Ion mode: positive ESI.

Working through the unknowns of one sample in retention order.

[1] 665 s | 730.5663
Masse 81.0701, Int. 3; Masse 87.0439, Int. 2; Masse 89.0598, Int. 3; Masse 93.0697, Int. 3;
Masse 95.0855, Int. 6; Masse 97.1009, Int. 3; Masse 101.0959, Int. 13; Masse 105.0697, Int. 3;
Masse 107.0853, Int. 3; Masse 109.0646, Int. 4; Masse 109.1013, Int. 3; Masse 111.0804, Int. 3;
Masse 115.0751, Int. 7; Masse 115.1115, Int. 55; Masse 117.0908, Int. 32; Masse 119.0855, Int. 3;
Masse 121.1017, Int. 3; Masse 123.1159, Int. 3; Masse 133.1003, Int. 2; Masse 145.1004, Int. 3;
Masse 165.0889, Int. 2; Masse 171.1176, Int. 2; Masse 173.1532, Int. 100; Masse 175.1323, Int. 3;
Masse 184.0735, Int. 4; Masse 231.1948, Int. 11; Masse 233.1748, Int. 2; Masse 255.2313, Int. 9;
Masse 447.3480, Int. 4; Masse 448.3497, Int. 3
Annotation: Ion C37H80NO12+, likely [M+NH4]+ of C37H76O12; structure open. Likely class: Organooxygen compounds. Estimated probability 0.89.
Peaks: 95.0855 C7H11+; 101.0959 C6H13O+; 115.0751 C6H11O2+; 115.1115 C7H15O+; 117.0908 C6H13O2+; 173.1532 C10H21O2+; 231.1948 C13H27O3+; 255.2313 C16H31O2+
Candidates for C37H76O12 [M+NH4]+, with the chance of each: CCCCOCC(C)OCC(C)OCC(C)OCC(C)OCC(C)OCC(C)OCC(C)OCC(C)OCC(C)OCC(C)OCC(C)O, p=38%; CCCCOC(C)COC(C)COC(C)COC(C)COC(C)COC(C)COC(C)COC(C)COC(C)COC(C)COC(C)CO, p=13%; CCCCOCCCOCCCOCCCOCCCOCCCOCCCOCCCOCCCOCCCOCCCOCCCO, p=3%; none of these, p=46%

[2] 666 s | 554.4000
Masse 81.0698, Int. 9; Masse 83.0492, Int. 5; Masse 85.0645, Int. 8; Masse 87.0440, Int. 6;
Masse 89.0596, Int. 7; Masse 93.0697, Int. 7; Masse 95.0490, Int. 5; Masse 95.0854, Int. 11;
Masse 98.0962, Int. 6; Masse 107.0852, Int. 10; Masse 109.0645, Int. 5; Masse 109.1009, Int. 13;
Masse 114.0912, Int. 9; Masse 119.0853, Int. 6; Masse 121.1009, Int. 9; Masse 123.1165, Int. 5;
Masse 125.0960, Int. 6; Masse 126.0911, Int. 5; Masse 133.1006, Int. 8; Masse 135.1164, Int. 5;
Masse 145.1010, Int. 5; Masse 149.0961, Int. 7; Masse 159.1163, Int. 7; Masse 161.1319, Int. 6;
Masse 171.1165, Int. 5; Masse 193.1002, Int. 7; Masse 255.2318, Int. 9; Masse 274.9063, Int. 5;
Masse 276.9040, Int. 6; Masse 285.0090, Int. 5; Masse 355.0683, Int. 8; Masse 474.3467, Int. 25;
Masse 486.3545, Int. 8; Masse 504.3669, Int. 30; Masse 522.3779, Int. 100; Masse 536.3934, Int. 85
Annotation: Fragments with one fitting formula: 161.1319 C12H17+, 149.0961 C10H13O+, 126.0911 C7H12NO+, 125.0960 C8H13O+, 123.1165 C9H15+, 119.0853 C9H11+, 114.0912 C6H12NO+, 109.1009 C8H13+, 107.0852 C8H11+, 98.0962 C6H12N+, 95.0854 C7H11+, 95.0490 C6H7O+, 93.0697 C7H9+, 89.0596 C4H9O2+, 87.0440 C4H7O2+, 85.0645 C5H9O+, 83.0492 C5H7O+, 81.0698 C6H9+. Formula: undetermined. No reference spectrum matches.

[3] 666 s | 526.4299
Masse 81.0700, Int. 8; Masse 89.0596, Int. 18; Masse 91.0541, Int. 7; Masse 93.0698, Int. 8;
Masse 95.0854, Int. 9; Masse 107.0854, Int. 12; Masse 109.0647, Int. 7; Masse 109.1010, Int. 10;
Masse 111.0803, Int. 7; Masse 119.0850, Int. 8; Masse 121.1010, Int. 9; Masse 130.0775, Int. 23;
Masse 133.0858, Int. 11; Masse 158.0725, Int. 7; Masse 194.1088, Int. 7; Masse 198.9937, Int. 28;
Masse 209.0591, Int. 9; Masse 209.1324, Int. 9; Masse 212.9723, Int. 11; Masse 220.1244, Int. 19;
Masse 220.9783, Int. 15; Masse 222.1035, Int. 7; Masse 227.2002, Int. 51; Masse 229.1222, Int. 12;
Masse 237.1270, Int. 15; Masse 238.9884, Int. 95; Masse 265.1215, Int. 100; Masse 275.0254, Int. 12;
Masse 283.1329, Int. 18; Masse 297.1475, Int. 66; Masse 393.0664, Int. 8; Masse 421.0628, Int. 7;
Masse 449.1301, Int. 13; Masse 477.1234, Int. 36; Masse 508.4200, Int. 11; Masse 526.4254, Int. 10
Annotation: Ion formula C27H60NO8+; adduct and structure open. This scan alone may not settle the call.
